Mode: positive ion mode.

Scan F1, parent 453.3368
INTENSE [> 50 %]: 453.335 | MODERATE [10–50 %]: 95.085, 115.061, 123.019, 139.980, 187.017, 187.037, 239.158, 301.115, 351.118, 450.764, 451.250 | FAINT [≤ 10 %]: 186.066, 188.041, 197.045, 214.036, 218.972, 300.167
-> Ion formula probably C30H45O3+. This scan alone may not settle the call. Much of the strong signal is not assigned to this ion. Observed at 12.6 min.

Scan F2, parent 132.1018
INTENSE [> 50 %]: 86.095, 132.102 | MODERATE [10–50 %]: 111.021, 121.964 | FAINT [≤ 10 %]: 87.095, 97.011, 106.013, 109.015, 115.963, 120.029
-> Tentatively Leucine, CC(C)CC(N)C(=O)O or a related isomer (C6H13NO2, [M+H]+). Likely class: Carboxylic acids and derivatives. This scan alone may not settle the call. Estimated probability 0.58. Observed at 12.7 min.
Peak assignments: 132.102: C6H14NO2+ (precursor); 86.095: C5H12N+
Possible structures for C6H13NO2 [M+H]+ (probability): Leucine, CC(C)CC(N)C(=O)O: 58%; Isoleucine, CCC(C)C(N)C(=O)O: 8%; not listed: 34%

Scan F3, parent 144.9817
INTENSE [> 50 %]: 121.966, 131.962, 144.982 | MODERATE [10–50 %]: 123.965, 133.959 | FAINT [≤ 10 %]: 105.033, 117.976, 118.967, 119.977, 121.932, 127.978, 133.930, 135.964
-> Likely inorganic or metal-containing ion. Estimated probability 0.80. Observed at 12.5 min.

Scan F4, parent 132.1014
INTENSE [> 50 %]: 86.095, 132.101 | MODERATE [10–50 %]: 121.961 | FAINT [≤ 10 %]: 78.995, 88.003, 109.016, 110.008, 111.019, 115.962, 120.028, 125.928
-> Tentatively Leucine, CC(C)CC(N)C(=O)O or a related isomer (C6H13NO2, [M+H]+). Likely class: Carboxylic acids and derivatives. Estimated probability 0.50. Observed at 12.7 min.
Peak assignments: 132.101: C6H14NO2+ (precursor); 86.095: C5H12N+
Possible structures for C6H13NO2 [M+H]+ (probability): Leucine, CC(C)CC(N)C(=O)O: 50%; Isoleucine, CCC(C)C(N)C(=O)O: 7%; not listed: 43%

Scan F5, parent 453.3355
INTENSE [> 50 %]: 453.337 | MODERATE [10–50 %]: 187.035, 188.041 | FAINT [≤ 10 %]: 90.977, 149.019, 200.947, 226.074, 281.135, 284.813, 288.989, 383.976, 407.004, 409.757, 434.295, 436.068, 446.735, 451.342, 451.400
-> Ion formula probably C30H45O3+. This scan alone may not settle the call. Observed at 12.8 min.

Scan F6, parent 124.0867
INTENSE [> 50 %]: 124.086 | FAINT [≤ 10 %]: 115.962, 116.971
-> The ion is C6H10N3+. This scan alone may not settle the call. Observed at 12.8 min.

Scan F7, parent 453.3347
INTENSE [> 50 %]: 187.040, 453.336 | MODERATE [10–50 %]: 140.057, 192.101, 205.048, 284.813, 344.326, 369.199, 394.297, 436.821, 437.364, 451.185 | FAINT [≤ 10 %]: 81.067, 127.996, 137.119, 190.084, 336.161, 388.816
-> Ion formula probably C30H45O3+. This scan alone may not settle the call. Observed at 12.7 min.

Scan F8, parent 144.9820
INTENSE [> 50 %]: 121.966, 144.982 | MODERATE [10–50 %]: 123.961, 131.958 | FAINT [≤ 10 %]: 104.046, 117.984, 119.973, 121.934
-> Likely inorganic or metal-containing ion. Estimated probability 0.80. Observed at 12.5 min.

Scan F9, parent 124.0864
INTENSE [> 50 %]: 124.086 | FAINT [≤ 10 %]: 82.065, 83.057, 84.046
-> The ion is C6H10N3+. This scan alone may not settle the call. Observed at 12.8 min.

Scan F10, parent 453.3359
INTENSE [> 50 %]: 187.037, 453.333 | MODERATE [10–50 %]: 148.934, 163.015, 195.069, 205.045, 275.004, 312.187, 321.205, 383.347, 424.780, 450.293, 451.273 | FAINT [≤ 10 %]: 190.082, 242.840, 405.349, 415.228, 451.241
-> Ion formula probably C30H45O3+. This scan alone may not settle the call. Observed at 12.7 min.

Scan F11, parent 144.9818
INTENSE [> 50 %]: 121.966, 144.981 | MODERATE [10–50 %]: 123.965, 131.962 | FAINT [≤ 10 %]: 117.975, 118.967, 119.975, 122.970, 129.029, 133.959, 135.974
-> Likely inorganic or metal-containing ion. Estimated probability 0.80. Observed at 12.5 min.

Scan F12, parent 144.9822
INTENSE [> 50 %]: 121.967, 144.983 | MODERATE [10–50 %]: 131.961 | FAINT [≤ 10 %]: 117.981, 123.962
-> Likely inorganic or metal-containing ion. Estimated probability 0.80. Observed at 12.6 min.

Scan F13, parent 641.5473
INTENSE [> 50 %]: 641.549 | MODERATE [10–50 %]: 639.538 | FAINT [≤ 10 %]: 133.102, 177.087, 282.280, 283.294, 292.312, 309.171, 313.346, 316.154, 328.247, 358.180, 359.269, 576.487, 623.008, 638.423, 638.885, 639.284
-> Unassigned. Observed at 12.4 min.

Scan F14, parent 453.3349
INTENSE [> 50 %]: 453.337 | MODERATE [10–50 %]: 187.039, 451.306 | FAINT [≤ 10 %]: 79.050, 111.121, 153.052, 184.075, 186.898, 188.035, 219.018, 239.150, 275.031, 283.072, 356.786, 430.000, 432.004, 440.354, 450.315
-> Ion formula probably C30H45O3+. This scan alone may not settle the call. Observed at 12.7 min.

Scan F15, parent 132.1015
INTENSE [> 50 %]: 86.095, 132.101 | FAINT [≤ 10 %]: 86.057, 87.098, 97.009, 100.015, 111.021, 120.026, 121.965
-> Tentatively Leucine, CC(C)CC(N)C(=O)O or a related isomer (C6H13NO2, [M+H]+). Likely class: Carboxylic acids and derivatives. This scan alone may not settle the call. Estimated probability 0.58. Observed at 12.8 min.
Peak assignments: 132.101: C6H14NO2+ (precursor); 86.095: C5H12N+
Possible structures for C6H13NO2 [M+H]+ (probability): Leucine, CC(C)CC(N)C(=O)O: 58%; Isoleucine, CCC(C)C(N)C(=O)O: 8%; not listed: 34%

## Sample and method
Mass spectrometer: maXis
Study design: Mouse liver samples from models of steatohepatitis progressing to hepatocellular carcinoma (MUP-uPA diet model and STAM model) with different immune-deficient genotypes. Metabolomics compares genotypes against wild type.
Run type: blank
Data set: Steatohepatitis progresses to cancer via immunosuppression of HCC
